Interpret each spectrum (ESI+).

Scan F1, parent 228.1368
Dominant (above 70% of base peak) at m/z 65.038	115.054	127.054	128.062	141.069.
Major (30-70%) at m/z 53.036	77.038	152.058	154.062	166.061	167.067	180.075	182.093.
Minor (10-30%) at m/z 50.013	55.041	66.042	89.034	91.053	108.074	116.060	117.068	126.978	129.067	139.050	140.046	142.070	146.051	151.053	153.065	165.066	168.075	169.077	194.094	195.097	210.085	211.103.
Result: Ion formula probably C15H18NO+. Much of the strong signal is not assigned to this ion. Eluted at 1.3 min.

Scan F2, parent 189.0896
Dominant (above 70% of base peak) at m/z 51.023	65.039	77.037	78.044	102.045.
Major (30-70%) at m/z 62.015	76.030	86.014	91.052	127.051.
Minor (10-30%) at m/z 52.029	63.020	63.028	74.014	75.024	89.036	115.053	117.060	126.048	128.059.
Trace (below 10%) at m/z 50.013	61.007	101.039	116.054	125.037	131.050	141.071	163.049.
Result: Tentative formulas, best first: C12H13O2+ 0.94. Assuming C12H13O2+: assigned ions: 131.050 C9H7O+, 115.053 C9H7+, 77.037 C6H5+, 65.039 C5H5+, 51.023 C4H3+. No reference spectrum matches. Eluted at 1.8 min.

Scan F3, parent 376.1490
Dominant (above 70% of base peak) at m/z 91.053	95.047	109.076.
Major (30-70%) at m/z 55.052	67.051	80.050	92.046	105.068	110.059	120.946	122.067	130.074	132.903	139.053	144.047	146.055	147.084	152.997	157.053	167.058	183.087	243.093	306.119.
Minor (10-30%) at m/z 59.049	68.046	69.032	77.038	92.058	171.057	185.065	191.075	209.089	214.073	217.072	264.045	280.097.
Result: Ion formula probably C21H23NNaO4+. This ion alone may not settle the call. (p = 0.74). Eluted at 1.6 min.
Assigned peaks: 280.097 C17H14NO3+ (loss of C4H9NaO); 110.059 C6H8NO+; 95.047 C4H8NaO+; 92.046 C4H7NNa+; 80.050 C5H6N+; 77.038 C6H5+; 68.046 C2H7NNa+; 59.049 C3H7O+

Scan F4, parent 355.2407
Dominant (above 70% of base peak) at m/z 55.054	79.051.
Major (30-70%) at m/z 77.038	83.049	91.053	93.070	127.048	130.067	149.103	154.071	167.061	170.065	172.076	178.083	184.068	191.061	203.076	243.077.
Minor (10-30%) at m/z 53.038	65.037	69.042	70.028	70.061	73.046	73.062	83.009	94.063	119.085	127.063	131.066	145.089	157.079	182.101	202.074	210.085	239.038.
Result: Small ions: 70.028 C3H4NO+, 55.054 C4H7+. No confident formula. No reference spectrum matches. Eluted at 1.8 min.

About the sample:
Organism: Antarctic bacteria
MS platform: Agilent QTOF
Medium: IMA
Treatment: lipopolysaccharide (LPS)
Dataset: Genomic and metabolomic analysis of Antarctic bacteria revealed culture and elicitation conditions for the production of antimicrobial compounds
